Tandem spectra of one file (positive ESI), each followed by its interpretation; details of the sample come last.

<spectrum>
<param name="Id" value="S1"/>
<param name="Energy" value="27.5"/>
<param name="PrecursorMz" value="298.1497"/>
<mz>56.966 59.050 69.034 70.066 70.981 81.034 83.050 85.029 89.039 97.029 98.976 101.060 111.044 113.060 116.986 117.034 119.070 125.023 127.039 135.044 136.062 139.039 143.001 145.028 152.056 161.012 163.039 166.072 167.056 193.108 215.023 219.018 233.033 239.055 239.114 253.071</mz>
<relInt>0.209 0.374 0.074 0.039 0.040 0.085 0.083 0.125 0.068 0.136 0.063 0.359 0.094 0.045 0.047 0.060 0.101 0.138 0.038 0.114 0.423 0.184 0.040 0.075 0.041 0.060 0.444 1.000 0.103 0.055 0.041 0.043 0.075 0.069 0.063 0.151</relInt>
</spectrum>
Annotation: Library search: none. Formula: undetermined. By mass alone: 167.056 C6H7N4O2+, 166.072 C6H8N5O+, 136.062 C5H6N5+, 119.070 C5H11O3+, 101.060 C5H9O2+, 97.029 C5H5O2+, 89.039 C7H5+. Commonly read as 136.062 (protonated adenine), though other structures fit.

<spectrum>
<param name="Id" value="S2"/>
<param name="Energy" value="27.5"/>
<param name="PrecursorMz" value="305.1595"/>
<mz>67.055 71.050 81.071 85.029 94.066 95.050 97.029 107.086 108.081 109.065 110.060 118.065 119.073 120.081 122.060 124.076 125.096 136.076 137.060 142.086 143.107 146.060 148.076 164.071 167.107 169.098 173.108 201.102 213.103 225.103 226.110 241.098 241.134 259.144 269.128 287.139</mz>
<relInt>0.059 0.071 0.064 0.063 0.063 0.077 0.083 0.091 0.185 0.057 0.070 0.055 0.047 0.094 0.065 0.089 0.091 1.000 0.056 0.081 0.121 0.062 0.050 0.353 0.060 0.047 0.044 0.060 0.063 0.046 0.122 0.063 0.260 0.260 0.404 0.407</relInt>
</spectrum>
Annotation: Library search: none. Formula: undetermined. Neutral losses: C6H10O5 to 143.107. By mass alone: 146.060 C9H8NO+, 143.107 C8H15O2+, 142.086 C7H12NO2+, 136.076 C8H10NO+, 125.096 C8H13O+, 124.076 C7H10NO+, 122.060 C7H8NO+, 120.081 C8H10N+, 118.065 C8H8N+, 110.060 C6H8NO+, 109.065 C7H9O+, 108.081 C7H10N+, 107.086 C8H11+, 97.029 C5H5O2+, 95.050 C6H7O+, 94.066 C6H8N+. Commonly read as 136.076 (tyrosine immonium), though other structures fit.

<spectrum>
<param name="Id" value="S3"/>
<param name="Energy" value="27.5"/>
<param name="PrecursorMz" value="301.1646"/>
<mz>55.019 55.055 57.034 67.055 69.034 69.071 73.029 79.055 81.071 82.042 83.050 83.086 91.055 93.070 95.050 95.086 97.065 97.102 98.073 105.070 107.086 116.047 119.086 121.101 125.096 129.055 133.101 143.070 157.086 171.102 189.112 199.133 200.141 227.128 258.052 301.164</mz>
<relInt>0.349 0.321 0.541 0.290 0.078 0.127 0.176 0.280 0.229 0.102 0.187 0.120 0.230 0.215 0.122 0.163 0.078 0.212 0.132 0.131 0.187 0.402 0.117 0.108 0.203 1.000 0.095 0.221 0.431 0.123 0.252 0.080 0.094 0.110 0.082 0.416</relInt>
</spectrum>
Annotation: C15H25O6+; most likely C15H24O6 as [M+H]+. No structure assigned. Confidence 0.83.
Ranked candidates for C15H24O6 [M+H]+: bis(oxiran-2-ylmethyl) nonanedioate, O=C(CCCCCCCC(=O)OCC1CO1)OCC1CO1 0.49; 2-[[2,3-bis(oxiran-2-ylmethoxy)cyclohexyl]oxymethyl]oxirane, C1CC(OCC2CO2)C(OCC2CO2)C(OCC2CO2)C1 0.05; something else 0.46
Fragment ions: 55.019: C3H3O+; 55.055: C4H7+; 57.034: C3H5O+; 67.055: C5H7+; 69.034: C4H5O+; 69.071: C5H9+; 73.029: C3H5O2+; 79.055: C6H7+; 81.071: C6H9+; 83.050: C5H7O+; 83.086: C6H11+; 91.055: C7H7+; 93.070: C7H9+; 95.050: C6H7O+; 95.086: C7H11+; 97.065: C6H9O+; 97.102: C7H13+; 105.070: C8H9+; 107.086: C8H11+; 119.086: C9H11+; 121.101: C9H13+; 125.096: C8H13O+; 129.055: C6H9O3+; 133.101: C10H13+; 143.070: C7H11O3+; 157.086: C8H13O3+; 171.102: C9H15O3+; 189.112: C9H17O4+; 199.133: C11H19O3+; 227.128: C12H19O4+ (loss of C3H6O2); 301.164: precursor

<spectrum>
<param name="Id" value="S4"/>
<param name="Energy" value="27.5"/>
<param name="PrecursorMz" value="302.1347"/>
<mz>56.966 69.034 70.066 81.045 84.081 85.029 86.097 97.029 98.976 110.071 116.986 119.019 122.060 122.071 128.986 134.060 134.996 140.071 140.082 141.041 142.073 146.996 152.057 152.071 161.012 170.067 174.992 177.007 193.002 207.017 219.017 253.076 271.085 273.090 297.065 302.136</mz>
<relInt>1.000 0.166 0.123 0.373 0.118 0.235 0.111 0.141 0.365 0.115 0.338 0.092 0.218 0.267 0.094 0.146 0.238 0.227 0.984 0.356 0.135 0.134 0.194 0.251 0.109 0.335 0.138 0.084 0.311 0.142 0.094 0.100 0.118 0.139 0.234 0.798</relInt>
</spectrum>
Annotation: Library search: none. Formula: undetermined. Neutral losses: C6H10O5 to 140.082, C6H12O6 to 122.071. By mass alone: 152.071 C8H10NO2+, 140.082 C6H10N3O+, 140.071 C7H10NO2+, 122.071 C6H8N3+, 122.060 C7H8NO+, 110.071 C5H8N3+, 97.029 C5H5O2+.

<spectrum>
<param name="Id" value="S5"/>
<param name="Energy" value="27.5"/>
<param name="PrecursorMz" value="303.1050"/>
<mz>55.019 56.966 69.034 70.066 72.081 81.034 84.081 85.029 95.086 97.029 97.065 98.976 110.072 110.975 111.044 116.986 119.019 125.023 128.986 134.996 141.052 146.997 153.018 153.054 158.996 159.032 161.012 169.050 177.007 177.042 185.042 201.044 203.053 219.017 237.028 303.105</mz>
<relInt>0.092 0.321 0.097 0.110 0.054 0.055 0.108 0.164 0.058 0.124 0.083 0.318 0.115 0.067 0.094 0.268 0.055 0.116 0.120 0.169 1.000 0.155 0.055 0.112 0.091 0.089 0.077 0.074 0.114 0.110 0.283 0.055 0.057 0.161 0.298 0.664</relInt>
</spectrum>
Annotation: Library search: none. Formula: undetermined. Neutral losses: C6H10O5 to 141.052. By mass alone: 153.054 C8H9O3+, 125.023 C6H5O3+, 111.044 C6H7O2+, 110.072 C5H8N3+, 97.065 C6H9O+, 97.029 C5H5O2+, 95.086 C7H11+, 85.029 C4H5O2+.

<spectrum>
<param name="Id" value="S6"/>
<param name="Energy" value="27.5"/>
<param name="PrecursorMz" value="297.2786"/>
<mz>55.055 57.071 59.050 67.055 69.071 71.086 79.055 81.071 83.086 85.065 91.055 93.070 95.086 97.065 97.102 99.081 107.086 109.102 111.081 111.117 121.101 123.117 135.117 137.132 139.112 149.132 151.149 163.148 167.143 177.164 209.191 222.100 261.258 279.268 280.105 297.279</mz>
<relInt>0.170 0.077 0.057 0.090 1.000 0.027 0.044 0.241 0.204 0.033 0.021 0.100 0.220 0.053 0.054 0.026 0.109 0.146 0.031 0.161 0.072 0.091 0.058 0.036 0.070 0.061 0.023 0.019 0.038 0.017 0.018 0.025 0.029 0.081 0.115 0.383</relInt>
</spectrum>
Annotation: C19H37O2+; most likely C19H36O2 as [M+H]+. No structure assigned. Confidence 0.74.
Fragment ions: 55.055: C4H7+; 57.071: C4H9+; 59.050: C3H7O+; 67.055: C5H7+; 69.071: C5H9+; 79.055: C6H7+; 81.071: C6H9+; 83.086: C6H11+; 93.070: C7H9+; 95.086: C7H11+; 97.065: C6H9O+; 97.102: C7H13+; 107.086: C8H11+; 109.102: C8H13+; 111.117: C8H15+; 121.101: C9H13+; 123.117: C9H15+; 135.117: C10H15+; 139.112: C9H15O+; 149.132: C11H17+; 279.268: C19H35O+ (loss of H2O); 297.279: precursor

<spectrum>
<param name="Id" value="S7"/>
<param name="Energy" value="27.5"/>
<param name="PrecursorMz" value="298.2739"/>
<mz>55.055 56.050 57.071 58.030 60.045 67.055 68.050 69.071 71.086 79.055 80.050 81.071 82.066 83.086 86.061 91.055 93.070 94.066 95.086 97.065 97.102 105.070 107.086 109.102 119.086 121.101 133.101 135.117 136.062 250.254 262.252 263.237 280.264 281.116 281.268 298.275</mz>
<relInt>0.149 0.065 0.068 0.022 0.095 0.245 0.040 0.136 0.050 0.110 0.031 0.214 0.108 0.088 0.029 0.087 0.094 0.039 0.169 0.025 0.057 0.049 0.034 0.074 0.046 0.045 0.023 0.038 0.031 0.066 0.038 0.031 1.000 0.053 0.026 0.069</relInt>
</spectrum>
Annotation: A weak lead: SPB 18:2;O2, C18H35NO2, [M+H]+. Confidence 0.51.
Fragment ions: 55.055: C4H7+; 56.050: C3H6N+; 57.071: C4H9+; 60.045: C2H6NO+; 67.055: C5H7+; 68.050: C4H6N+; 69.071: C5H9+; 71.086: C5H11+; 79.055: C6H7+; 81.071: C6H9+; 82.066: C5H8N+; 83.086: C6H11+; 91.055: C7H7+; 93.070: C7H9+; 95.086: C7H11+; 97.102: C7H13+; 105.070: C8H9+; 109.102: C8H13+; 119.086: C9H11+; 121.101: C9H13+; 250.254: C17H32N+ (loss of CH4O2); 280.264: C18H34NO+ (loss of H2O); 298.275: precursor

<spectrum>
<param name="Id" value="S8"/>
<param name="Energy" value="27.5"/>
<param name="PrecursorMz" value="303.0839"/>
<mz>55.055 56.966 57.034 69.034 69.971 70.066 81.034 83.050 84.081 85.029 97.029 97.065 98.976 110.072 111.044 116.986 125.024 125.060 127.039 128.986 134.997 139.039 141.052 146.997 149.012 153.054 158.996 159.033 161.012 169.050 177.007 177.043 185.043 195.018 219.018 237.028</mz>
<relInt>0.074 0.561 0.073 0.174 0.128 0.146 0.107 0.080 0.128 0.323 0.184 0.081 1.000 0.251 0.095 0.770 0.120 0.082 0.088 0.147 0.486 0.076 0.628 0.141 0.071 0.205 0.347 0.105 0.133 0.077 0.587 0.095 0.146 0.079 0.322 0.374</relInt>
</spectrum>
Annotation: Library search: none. Formula: undetermined. By mass alone: 169.050 C8H9O4+, 153.054 C8H9O3+, 127.039 C6H7O3+, 125.060 C7H9O2+, 125.024 C6H5O3+, 111.044 C6H7O2+, 110.072 C5H8N3+, 97.065 C6H9O+, 97.029 C5H5O2+, 83.050 C5H7O+, 81.034 C5H5O+. Commonly read as 110.072 (histidine immonium), though other structures fit.

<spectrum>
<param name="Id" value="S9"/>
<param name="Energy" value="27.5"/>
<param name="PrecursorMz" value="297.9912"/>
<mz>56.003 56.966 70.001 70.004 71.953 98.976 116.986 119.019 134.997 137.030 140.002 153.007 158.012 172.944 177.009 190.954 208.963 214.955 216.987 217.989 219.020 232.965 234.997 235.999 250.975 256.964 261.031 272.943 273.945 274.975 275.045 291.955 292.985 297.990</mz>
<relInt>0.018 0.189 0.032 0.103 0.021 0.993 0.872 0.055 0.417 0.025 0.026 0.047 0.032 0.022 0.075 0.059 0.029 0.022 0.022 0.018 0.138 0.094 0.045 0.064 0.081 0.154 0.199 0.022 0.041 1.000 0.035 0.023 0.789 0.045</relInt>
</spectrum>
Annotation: Reads as inorganic or metal-containing ion. Confidence 0.80.

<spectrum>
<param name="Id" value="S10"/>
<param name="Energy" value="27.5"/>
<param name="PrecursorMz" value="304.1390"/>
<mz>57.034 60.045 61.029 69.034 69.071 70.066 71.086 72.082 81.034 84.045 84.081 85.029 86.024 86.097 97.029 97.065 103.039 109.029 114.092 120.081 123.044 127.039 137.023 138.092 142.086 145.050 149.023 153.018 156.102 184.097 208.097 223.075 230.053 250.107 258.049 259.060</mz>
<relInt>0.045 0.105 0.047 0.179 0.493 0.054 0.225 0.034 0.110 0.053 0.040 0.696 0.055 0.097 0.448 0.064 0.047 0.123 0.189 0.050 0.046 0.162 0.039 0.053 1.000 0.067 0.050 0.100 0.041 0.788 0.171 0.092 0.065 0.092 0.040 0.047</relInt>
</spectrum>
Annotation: C13H22NO7+; most likely C13H21NO7 as [M+H]+. No structure assigned. Confidence 0.80.
Fragment ions: 57.034: C3H5O+; 60.045: C2H6NO+; 61.029: C2H5O2+; 69.034: C4H5O+; 69.071: C5H9+; 70.066: C4H8N+; 71.086: C5H11+; 81.034: C5H5O+; 84.045: C4H6NO+; 84.081: C5H10N+; 85.029: C4H5O2+; 86.024: C3H4NO2+; 86.097: C5H12N+; 97.029: C5H5O2+; 97.065: C6H9O+; 103.039: C4H7O3+; 109.029: C6H5O2+; 114.092: C6H12NO+; 120.081: C8H10N+; 123.044: C7H7O2+; 127.039: C6H7O3+; 138.092: C8H12NO+; 142.086: C7H12NO2+; 145.050: C6H9O4+; 149.023: C8H5O3+; 153.018: C7H5O4+; 156.102: C8H14NO2+; 184.097: C9H14NO3+; 208.097: C11H14NO3+ (loss of C2H8O4); 250.107: C13H16NO4+ (loss of 3 H2O)

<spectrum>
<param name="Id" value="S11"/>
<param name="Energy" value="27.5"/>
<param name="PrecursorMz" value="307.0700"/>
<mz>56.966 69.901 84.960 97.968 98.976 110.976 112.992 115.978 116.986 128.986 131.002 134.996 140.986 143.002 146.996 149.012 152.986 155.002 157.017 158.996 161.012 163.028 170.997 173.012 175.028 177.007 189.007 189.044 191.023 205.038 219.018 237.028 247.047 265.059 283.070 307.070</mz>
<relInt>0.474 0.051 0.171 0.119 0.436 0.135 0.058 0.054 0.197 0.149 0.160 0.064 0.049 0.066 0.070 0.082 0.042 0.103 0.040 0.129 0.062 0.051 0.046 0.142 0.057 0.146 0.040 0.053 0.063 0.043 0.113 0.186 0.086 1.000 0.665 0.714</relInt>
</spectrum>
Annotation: Likely calcium adduct ion: CaC10H19O8+. Confidence 0.82.

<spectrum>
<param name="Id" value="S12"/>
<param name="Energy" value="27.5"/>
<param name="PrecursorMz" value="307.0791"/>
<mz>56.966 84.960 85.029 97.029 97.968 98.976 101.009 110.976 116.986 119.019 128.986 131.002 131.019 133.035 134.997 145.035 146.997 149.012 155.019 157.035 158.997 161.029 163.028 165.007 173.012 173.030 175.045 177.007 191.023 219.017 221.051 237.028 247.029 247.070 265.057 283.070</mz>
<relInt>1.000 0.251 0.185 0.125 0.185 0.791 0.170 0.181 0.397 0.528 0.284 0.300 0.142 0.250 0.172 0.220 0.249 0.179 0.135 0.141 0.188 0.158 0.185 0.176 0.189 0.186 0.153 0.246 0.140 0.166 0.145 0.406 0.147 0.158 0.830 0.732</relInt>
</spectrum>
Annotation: Likely calcium adduct ion: CaC7H20N2O7Na+. Confidence 0.51.

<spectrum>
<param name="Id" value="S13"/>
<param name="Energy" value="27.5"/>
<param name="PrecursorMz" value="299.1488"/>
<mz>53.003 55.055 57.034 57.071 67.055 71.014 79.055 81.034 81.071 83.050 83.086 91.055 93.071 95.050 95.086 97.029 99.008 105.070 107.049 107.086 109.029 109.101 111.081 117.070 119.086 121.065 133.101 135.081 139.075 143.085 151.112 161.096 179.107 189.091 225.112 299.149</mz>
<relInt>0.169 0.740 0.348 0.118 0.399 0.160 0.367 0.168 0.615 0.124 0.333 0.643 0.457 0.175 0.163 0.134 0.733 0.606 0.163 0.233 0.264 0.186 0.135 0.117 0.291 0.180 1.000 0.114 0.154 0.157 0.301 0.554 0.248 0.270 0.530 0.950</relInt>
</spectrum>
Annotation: C15H23O6+; most likely C15H22O6 as [M+H]+. No structure assigned. Confidence 0.80.
Fragment ions: 53.003: C3HO+; 55.055: C4H7+; 57.034: C3H5O+; 57.071: C4H9+; 67.055: C5H7+; 71.014: C3H3O2+; 79.055: C6H7+; 81.034: C5H5O+; 81.071: C6H9+; 83.050: C5H7O+; 83.086: C6H11+; 91.055: C7H7+; 93.071: C7H9+; 95.050: C6H7O+; 95.086: C7H11+; 97.029: C5H5O2+; 99.008: C4H3O3+; 105.070: C8H9+; 107.049: C7H7O+; 107.086: C8H11+; 109.029: C6H5O2+; 109.101: C8H13+; 111.081: C7H11O+; 117.070: C9H9+; 119.086: C9H11+; 121.065: C8H9O+; 133.101: C10H13+; 135.081: C9H11O+; 139.075: C8H11O2+; 143.085: C11H11+; 151.112: C10H15O+; 161.096: C11H13O+; 179.107: C11H15O2+; 189.091: C12H13O2+; 225.112: C12H17O4+ (loss of C3H6O2); 299.149: precursor

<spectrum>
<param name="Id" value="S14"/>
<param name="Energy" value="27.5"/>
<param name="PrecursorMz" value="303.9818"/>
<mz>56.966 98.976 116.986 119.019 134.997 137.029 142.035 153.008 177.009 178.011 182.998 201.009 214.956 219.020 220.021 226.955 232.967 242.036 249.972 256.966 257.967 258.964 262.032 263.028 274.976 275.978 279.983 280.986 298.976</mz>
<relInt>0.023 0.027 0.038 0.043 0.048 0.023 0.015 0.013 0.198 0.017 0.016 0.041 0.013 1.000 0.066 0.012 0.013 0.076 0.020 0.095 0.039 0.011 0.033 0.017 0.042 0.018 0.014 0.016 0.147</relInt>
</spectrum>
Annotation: Reads as metal adduct ion. Confidence 0.52.

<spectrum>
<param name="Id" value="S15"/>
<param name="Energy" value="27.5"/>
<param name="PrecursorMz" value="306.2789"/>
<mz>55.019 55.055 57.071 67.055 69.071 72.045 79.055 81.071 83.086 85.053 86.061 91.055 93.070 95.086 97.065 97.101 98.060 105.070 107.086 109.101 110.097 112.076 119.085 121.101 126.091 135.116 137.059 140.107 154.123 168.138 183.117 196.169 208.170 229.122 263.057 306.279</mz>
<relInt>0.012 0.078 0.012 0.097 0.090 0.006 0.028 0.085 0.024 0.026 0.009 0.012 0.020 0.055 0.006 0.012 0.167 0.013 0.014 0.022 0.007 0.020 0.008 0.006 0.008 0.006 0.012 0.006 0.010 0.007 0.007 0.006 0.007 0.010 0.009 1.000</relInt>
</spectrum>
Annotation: C20H36NO+; most likely C20H35NO as [M+H]+. No structure assigned. Confidence 0.72.
Ranked candidates for C20H35NO [M+H]+: 2-[(8Z,11Z)-heptadeca-8,11-dienyl]-4,5-dihydro-1,3-oxazole, CCCCCC=CCC=CCCCCCCCC1=NCCO1 0.49; something else 0.51
Fragment ions: 55.019: C3H3O+; 55.055: C4H7+; 57.071: C4H9+; 67.055: C5H7+; 69.071: C5H9+; 79.055: C6H7+; 81.071: C6H9+; 83.086: C6H11+; 86.061: C4H8NO+; 91.055: C7H7+; 93.070: C7H9+; 95.086: C7H11+; 97.101: C7H13+; 98.060: C5H8NO+; 105.070: C8H9+; 107.086: C8H11+; 109.101: C8H13+; 110.097: C7H12N+; 112.076: C6H10NO+; 119.085: C9H11+; 126.091: C7H12NO+; 154.123: C9H16NO+; 168.138: C10H18NO+; 208.170: C13H22NO+ (loss of C7H14); 306.279: precursor

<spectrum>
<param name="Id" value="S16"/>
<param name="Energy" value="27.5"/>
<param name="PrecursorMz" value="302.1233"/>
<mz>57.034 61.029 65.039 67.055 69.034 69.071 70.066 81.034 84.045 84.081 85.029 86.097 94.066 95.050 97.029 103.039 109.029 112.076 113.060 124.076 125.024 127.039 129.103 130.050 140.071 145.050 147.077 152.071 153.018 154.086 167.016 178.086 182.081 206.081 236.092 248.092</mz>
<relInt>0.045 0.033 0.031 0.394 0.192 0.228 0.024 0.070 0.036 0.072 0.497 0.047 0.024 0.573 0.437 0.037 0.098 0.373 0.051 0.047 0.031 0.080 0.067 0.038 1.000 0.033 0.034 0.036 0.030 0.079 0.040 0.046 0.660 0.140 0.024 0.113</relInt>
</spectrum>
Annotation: C13H20NO7+; most likely C13H19NO7 as [M+H]+. No structure assigned. Confidence 0.86.
Ranked candidates for C13H19NO7 [M+H]+: CCC1=C(C)C(=O)N(C2OC(CO)C(O)C(O)C2O)C1=O 0.39; something else 0.61
Fragment ions: 57.034: C3H5O+; 67.055: C5H7+; 69.034: C4H5O+; 69.071: C5H9+; 81.034: C5H5O+; 84.081: C5H10N+; 85.029: C4H5O2+; 86.097: C5H12N+; 95.050: C6H7O+; 97.029: C5H5O2+; 109.029: C6H5O2+; 112.076: C6H10NO+; 113.060: C6H9O2+; 124.076: C7H10NO+; 127.039: C6H7O3+; 140.071: C7H10NO2+; 154.086: C8H12NO2+; 178.086: C10H12NO2+; 182.081: C9H12NO3+; 206.081: C11H12NO3+ (loss of C2H8O4); 248.092: C13H14NO4+ (loss of 3 H2O)

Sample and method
Study organism: Liriodendron chinense
Instrument: Q Exactive
Study: Reference metabolome of Liriodendron chinense, several tissues, redundant spectra removed
